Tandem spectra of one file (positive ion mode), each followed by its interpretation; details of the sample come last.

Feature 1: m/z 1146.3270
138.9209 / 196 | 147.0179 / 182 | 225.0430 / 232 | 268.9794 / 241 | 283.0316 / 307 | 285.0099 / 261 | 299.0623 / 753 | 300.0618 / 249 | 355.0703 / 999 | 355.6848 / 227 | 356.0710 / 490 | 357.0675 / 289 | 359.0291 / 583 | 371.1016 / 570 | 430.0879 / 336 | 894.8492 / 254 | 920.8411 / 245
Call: Likely siloxane background ion. This scan alone may not settle the call. Confidence 0.93. Retention 14.6 min.

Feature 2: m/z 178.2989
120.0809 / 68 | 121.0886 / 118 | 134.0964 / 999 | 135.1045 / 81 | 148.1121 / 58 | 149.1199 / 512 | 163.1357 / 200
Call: No confident formula. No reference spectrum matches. Retention 14.6 min.

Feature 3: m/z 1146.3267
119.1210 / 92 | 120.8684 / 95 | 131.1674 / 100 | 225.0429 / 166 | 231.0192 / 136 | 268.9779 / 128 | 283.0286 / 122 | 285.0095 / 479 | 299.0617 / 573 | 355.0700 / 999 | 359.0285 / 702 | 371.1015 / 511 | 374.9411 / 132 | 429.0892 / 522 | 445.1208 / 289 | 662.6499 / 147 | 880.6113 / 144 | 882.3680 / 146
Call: Likely siloxane background ion. Confidence 0.95. Retention 14.7 min.

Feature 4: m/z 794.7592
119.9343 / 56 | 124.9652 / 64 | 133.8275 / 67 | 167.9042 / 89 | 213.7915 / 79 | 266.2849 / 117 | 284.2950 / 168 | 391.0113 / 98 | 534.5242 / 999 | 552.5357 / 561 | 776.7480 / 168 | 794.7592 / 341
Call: [M+H]+ of C50H99NO5; a weak lead is CCCCCCCCCCCCCCCC(O)C(CO)NC(=O)CC(CCCCCCCCCCCCCC)OC(=O)CCCCCCCCCCCCCC or something close to it. Class: Fatty Acyls. Confidence 0.59. Retention 14.7 min.
Possible structures for C50H99NO5 [M+H]+ (probability): CCCCCCCCCCCCCCCC(O)C(CO)NC(=O)CC(CCCCCCCCCCCCCC)OC(=O)CCCCCCCCCCCCCC: 0.59 | none of these: 0.41
Assigned peaks: 266.2849 = C18H36N+ | 284.2950 = C18H38NO+ | 534.5242 = C35H68NO2+ | 552.5357 = C35H70NO3+ | 776.7480 = C50H98NO4+ | 794.7592 = precursor

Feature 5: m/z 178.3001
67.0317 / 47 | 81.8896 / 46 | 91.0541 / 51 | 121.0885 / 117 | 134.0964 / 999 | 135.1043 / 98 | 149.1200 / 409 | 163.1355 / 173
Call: No confident formula. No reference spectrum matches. Retention 14.7 min.

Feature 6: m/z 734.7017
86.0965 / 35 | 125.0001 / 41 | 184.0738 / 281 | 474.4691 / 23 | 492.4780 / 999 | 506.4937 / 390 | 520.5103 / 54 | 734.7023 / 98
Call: Formula candidates: C47H92NO4+ (score 0.82, explains 56%). Assuming C47H92NO4+: assigned ions: 506.4937 C33H64NO2+, 492.4780 C32H62NO2+. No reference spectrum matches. Retention 14.7 min.

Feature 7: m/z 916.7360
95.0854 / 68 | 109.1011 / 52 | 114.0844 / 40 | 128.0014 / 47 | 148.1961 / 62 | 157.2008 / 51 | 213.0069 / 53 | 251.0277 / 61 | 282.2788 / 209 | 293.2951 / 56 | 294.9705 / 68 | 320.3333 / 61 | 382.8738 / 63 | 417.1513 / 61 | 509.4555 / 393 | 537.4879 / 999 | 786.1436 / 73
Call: Ion formula probably C52H103NO9P+. Confidence 0.68. Retention 14.7 min.
Assigned peaks: 95.0854 = C7H11+ | 109.1011 = C8H13+ | 282.2788 = C18H36NO+ | 509.4555 = C32H61O4+ | 537.4879 = C34H65O4+

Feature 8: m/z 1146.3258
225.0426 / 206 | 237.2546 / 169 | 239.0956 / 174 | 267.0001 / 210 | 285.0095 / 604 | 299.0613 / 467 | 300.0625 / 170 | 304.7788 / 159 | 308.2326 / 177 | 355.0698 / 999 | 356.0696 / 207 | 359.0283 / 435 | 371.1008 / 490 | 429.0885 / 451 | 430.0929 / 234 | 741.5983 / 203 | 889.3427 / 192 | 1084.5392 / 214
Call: Likely siloxane background ion. This scan alone may not settle the call. Confidence 0.93. Retention 14.7 min.

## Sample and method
Instrument: Orbitrap Fusion Lumos
Study design: Bifidobacterium longum was grown for 8 hours with or without a bile salt hydrolase inhibitor (GR-7) and with cholic acid and deoxycholic acid. The study examines how inhibiting bile salt hydrolase changes the metabolome, with media and blank controls.
Method: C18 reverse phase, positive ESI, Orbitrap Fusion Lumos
Run type: blank
Study: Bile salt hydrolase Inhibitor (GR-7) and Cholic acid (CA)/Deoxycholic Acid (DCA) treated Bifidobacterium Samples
